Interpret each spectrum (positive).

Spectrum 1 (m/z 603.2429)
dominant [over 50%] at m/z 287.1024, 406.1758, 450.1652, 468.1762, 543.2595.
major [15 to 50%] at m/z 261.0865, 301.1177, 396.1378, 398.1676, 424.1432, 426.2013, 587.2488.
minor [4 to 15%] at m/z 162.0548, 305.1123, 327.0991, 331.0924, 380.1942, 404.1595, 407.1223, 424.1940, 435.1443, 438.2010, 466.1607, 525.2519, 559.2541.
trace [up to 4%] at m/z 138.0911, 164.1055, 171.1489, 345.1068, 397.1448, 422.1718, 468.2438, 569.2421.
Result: Best ion formula, uncertain: C29H40NaO12+. A better scan would help confirm this. Estimated probability 0.57. RT = 5.3 min.
Fragment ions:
- 559.2541 C28H40NaO10+ loss of CO2
- 426.2013 C23H31NaO6+•
- 406.1758 C23H27NaO5+•
- 396.1378 C17H25NaO9+•

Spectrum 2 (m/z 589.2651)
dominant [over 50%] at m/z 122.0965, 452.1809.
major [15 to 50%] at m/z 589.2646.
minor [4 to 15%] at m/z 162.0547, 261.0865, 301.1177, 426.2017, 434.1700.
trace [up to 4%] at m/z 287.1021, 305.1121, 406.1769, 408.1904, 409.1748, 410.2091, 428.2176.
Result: C32H37N4O7+; most likely C32H36N4O7 as [M+H]+. No structure assigned. Estimated probability 0.79. RT = 5.3 min.
Fragment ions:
- 589.2646 C32H37N4O7+ precursor
- 452.1809 C24H26N3O6+
- 434.1700 C24H24N3O5+
- 426.2017 C23H28N3O5+
- 301.1177 C16H17N2O4+
- 261.0865 C13H13N2O4+
- 162.0547 C9H8NO2+
- 122.0965 C8H12N+

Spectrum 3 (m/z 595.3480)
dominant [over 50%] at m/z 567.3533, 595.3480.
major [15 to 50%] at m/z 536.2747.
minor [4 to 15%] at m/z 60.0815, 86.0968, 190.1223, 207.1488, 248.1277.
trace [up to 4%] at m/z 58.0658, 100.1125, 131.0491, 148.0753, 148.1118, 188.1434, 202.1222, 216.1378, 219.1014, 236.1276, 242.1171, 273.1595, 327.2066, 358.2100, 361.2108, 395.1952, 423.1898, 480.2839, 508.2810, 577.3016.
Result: Best ion formula, uncertain: C33H47N4O6+. Estimated probability 0.51. RT = 5.1 min.
Fragment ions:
- 595.3480 C33H47N4O6+ precursor
- 567.3533 C32H47N4O5+ loss of CO
- 536.2747 C30H38N3O6+ loss of C3H9N
- 508.2810 C29H38N3O5+ loss of C4H9NO
- 480.2839 C28H38N3O4+
- 423.1898 C24H27N2O5+
- 361.2108 C20H29N2O4+
- 248.1277 C14H18NO3+
- 236.1276 C13H18NO3+
- 219.1014 C13H15O3+
- 207.1488 C12H19N2O+
- 190.1223 C12H16NO+
- 148.1118 C10H14N+
- 131.0491 C9H7O+
- 86.0968 C5H12N+
- 60.0815 C3H10N+

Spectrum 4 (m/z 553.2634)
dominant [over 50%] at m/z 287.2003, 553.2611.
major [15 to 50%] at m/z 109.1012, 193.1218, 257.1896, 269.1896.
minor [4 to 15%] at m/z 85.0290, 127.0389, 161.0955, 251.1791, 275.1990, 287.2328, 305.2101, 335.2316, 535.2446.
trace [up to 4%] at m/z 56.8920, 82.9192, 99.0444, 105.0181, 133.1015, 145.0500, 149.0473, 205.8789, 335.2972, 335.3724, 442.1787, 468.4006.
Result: Low-mass fragments fit 109.1012 C8H13+, 85.0290 C4H5O2+. RT = 4.8 min

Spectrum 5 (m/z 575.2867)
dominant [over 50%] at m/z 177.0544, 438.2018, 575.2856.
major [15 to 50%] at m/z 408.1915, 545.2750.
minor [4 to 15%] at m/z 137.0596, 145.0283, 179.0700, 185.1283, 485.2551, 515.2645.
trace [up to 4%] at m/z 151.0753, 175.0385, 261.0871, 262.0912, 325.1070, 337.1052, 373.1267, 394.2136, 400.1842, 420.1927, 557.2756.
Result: Losses from the precursor: CH2O to 545.2750. Ranked ion formulas (unconfirmed): C32H39N4O6+, score 0.15. RT = 5.1 min

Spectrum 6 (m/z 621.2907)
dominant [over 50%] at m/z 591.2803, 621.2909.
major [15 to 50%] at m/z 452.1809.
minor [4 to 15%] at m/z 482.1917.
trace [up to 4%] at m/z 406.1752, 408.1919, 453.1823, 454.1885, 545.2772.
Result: C32H45O12+; most likely C32H44O12 as [M+H]+. No structure assigned. Likely class: Steroids and steroid derivatives. A better scan would help confirm this. Estimated probability 0.88. RT = 5.2 min.
Candidates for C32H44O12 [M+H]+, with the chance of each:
- 0.08 Lanceotoxin A, CC(=O)OC12CCC3C(CCC4(C)C(c5ccc(=O)oc5)CCC34O)C1(C=O)CCC(OC(=O)C(O)C(O)C(O)C(C)O)C2
- 0.05 CC(=O)OC1C(O)C(CO)OC(OC2CCC3(C=O)C4CCC5(C)C(c6ccc(=O)oc6)CCC5(O)C4CCC3(O)C2)C1O (in silico)
- 0.87 not listed
Fragment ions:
- 621.2909 C32H45O12+ precursor
- 591.2803 C31H43O11+ loss of CH2O

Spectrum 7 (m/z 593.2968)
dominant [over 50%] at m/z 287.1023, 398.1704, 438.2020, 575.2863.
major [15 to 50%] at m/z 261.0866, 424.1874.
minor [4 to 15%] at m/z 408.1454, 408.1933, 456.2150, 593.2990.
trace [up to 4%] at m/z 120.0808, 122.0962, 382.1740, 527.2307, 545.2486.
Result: Best ion formula, uncertain: C32H41N4O7+. Estimated probability 0.50. RT = 5.0 min.
Fragment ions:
- 593.2990 C32H41N4O7+ precursor
- 575.2863 C32H39N4O6+ loss of H2O
- 438.2020 C24H28N3O5+
- 424.1874 C23H26N3O5+
- 408.1933 C23H26N3O4+
- 408.1454 C23H22NO6+
- 398.1704 C21H24N3O5+
- 287.1023 C15H15N2O4+
- 261.0866 C13H13N2O4+

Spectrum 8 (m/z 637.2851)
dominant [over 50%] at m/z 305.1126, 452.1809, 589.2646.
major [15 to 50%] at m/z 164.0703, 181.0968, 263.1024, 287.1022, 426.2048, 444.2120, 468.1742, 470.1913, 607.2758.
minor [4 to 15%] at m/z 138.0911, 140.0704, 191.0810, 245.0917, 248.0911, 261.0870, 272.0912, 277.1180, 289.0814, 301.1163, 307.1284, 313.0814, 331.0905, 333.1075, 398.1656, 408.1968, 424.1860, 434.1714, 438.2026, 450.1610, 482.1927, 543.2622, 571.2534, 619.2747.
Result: Losses from the precursor: H2O to 619.2747, CH2O to 607.2758. RT = 4.9 min

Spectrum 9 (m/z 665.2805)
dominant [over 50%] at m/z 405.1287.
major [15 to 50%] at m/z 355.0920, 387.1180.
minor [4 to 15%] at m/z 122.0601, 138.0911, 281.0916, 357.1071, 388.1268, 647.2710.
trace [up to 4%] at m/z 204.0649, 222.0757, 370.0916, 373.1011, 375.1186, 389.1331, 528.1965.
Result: Best ion formula, uncertain: C33H45O14+. Another ion of the same compound would help confirm this. Much of the strong signal is not assigned to this ion. RT = 5.2 min

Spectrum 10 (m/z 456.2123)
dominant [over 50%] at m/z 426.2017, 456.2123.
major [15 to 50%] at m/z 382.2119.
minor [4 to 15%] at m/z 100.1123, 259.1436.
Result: Best ion formula, uncertain: C24H30N3O6+. A better scan would help confirm this. Estimated probability 0.82. RT = 4.8 min.
Fragment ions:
- 456.2123 C24H30N3O6+ precursor
- 426.2017 C23H28N3O5+ loss of CH2O
- 382.2119 C22H28N3O3+ loss of C2H2O3
- 259.1436 C15H19N2O2+
- 100.1123 C6H14N+

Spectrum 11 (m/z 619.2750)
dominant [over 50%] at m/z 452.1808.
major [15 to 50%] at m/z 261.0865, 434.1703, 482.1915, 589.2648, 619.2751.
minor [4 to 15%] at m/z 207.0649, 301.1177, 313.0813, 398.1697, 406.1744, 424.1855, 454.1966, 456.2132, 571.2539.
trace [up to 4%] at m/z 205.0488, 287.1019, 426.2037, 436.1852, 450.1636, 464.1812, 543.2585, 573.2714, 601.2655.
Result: Losses from the precursor: CH2O to 589.2648. Ranked ion formulas (unconfirmed): C33H39N4O8+, score 0.09. RT = 5.1 min

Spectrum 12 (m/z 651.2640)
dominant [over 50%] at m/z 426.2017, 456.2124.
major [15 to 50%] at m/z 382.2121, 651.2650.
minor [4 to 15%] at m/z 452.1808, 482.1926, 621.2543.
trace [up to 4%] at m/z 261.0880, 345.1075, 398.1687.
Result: Best ion formula, uncertain: C33H39N4O10+. A better scan would help confirm this. Estimated probability 0.64. RT = 4.7 min.
Fragment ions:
- 651.2650 C33H39N4O10+ precursor
- 621.2543 C32H37N4O9+ loss of CH2O
- 482.1926 C25H28N3O7+
- 456.2124 C24H30N3O6+
- 452.1808 C24H26N3O6+
- 426.2017 C23H28N3O5+
- 382.2121 C22H28N3O3+

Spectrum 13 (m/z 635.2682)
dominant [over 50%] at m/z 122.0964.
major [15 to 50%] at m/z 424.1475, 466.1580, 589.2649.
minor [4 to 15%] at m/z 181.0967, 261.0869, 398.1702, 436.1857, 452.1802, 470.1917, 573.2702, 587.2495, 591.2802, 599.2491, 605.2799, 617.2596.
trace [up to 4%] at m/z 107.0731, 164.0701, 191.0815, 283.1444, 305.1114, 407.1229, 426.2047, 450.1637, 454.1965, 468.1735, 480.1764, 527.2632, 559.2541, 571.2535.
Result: Best ion formula, uncertain: C30H44NaO13+. Another ion of the same compound would help confirm this. RT = 5.3 min

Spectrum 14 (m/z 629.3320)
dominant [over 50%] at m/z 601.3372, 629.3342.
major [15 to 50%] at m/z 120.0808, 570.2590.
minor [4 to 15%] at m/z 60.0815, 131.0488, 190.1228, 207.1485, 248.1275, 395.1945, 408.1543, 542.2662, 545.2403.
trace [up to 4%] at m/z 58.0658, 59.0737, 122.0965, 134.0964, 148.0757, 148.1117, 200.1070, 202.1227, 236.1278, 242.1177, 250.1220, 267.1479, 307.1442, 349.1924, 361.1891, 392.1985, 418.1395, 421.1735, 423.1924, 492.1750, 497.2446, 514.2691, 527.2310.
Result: Best ion formula, uncertain: C36H45N4O6+. Estimated probability 0.51. RT = 5.2 min.
Fragment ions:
- 629.3342 C36H45N4O6+ precursor
- 601.3372 C35H45N4O5+ loss of CO
- 570.2590 C33H36N3O6+ loss of C3H9N
- 545.2403 C30H33N4O6+ loss of C6H12
- 542.2662 C32H36N3O5+ loss of C4H9NO
- 514.2691 C31H36N3O4+
- 497.2446 C31H33N2O4+
- 423.1924 C24H27N2O5+
- 418.1395 C23H20N3O5+
- 408.1543 C22H22N3O5+
- 395.1945 C18H27N4O6+
- 248.1275 C14H18NO3+
- 236.1278 C13H18NO3+
- 207.1485 C12H19N2O+
- 202.1227 C13H16NO+
- 190.1228 C12H16NO+
- 148.1117 C10H14N+
- 148.0757 C9H10NO+
- 131.0488 C9H7O+
- 122.0965 C8H12N+
- 120.0808 C8H10N+
- 60.0815 C3H10N+
- 58.0658 C3H8N+

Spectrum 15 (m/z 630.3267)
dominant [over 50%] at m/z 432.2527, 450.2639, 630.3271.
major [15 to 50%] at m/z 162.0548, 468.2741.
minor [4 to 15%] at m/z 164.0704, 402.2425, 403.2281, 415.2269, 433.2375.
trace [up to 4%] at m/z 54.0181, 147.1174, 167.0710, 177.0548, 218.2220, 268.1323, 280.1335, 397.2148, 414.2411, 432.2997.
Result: Losses from the precursor: C6H10O5 to 468.2741, C6H12O6 to 450.2639. RT = 4.7 min

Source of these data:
Species: Selaginella kraussiana
Mass spectrometer: Orbitrap Fusion
Setting: botanical garden, adult live plants
Dataset: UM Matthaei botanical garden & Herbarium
